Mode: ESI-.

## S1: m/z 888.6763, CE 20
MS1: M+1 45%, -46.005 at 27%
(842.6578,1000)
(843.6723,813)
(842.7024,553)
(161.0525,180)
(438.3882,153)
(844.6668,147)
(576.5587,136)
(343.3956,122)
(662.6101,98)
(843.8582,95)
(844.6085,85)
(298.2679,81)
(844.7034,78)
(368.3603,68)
The ion is C49H94NO12-. This scan alone may not settle the call. Observed at 5.3 min.

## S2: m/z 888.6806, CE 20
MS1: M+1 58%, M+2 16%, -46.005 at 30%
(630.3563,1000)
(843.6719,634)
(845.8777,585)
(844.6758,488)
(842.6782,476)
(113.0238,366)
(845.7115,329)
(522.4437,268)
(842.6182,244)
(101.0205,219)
Ion formula probably C49H94NO12-. Some main peaks are unassigned, so the spectrum may be mixed. Observed at 5.3 min.

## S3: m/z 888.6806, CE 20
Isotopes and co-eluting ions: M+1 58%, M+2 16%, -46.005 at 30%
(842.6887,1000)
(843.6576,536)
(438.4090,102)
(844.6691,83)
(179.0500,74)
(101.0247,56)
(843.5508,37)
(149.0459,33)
The ion is C49H94NO12-. Observed at 5.3 min.

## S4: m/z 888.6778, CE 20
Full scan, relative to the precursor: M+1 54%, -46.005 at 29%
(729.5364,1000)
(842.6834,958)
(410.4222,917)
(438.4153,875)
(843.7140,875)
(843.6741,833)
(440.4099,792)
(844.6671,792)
Ion formula probably C49H94NO12-. Observed at 5.3 min.

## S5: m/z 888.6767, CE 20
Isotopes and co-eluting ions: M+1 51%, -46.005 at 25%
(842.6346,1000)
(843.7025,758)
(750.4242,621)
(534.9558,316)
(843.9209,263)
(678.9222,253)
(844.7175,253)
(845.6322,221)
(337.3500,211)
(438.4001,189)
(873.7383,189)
The ion is C49H94NO12-. This scan alone may not settle the call. Some main peaks are unassigned, so the spectrum may be mixed. Observed at 5.3 min.

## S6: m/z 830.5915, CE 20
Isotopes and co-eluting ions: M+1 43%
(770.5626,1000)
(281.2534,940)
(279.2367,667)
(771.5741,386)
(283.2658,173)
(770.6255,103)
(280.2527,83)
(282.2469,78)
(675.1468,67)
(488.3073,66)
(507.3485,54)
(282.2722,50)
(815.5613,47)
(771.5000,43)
The ion is C45H85NO10P-. This scan alone may not settle the call. Some main peaks are unassigned, so the spectrum may be mixed. Observed at 4.7 min.

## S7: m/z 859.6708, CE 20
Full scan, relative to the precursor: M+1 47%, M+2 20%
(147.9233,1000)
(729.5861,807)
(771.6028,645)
Ion formula probably C52H91O9-. This scan alone may not settle the call. Observed at 6.2 min.

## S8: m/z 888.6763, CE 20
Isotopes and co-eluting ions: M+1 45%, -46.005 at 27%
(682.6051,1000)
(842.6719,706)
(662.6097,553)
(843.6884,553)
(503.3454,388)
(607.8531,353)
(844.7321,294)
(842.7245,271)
Ion formula probably C49H94NO12-. This scan alone may not settle the call. Observed at 5.3 min.

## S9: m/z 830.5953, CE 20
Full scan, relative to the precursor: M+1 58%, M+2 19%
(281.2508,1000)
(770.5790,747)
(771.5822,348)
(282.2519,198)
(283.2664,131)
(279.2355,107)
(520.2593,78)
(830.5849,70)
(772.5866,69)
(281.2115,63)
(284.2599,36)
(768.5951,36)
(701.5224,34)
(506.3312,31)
Ion C45H85NO10P-, likely [M+HCOO]- of C44H84NO8P; structure open. Observed at 4.7 min.

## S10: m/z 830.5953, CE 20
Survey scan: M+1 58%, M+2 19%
(281.2499,1000) C18H33O2-
(770.5834,674)
(771.5718,591)
(279.2352,358)
(280.2380,154)
(282.2524,150)
(771.6943,144)
(772.5813,90)
(283.2689,68)
(168.0491,46)
(506.3306,34)
Ion C45H85NO10P-, likely [M+HCOO]- of C44H84NO8P; structure open. Class: Glycerophospholipids. This scan alone may not settle the call. Observed at 4.7 min.

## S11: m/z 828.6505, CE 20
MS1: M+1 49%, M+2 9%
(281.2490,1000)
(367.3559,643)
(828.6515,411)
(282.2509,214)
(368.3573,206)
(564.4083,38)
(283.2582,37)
Ion C47H91NO8P-, likely [M-H]- of C47H92NO8P; structure open. Observed at 6.4 min.

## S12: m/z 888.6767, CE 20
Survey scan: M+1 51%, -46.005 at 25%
(842.6778,1000) C48H92NO10- (loss of CH2O2)
(843.6586,501) C48H91O11- (loss of CH3NO)
(844.6656,386)
(865.8851,375)
(842.6401,299) C47H88NO11- (loss of C2H6O)
(438.4001,172)
(755.5571,115) C42H77NO10-•
(179.0635,103)
(113.0174,81)
(878.6320,74)
(662.6307,67)
(858.7233,67)
(621.0657,64)
(504.7096,60)
Ion formula probably C49H94NO12-. Observed at 5.3 min.

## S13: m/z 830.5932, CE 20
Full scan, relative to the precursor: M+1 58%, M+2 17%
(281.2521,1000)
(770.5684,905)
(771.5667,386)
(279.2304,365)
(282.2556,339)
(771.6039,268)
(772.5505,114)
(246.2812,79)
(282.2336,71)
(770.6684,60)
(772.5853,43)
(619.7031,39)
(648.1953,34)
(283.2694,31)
The ion is C45H85NO10P-. This scan alone may not settle the call. Observed at 4.7 min.

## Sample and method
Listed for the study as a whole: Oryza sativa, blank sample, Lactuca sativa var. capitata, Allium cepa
Mass spectrometer: Waters Xevo G2 Q-Tof
This injection: organism: Citrullus lanatus subsp. Vulgaris; tissue: fruit storage parenchyma(fruit flesh)
Project: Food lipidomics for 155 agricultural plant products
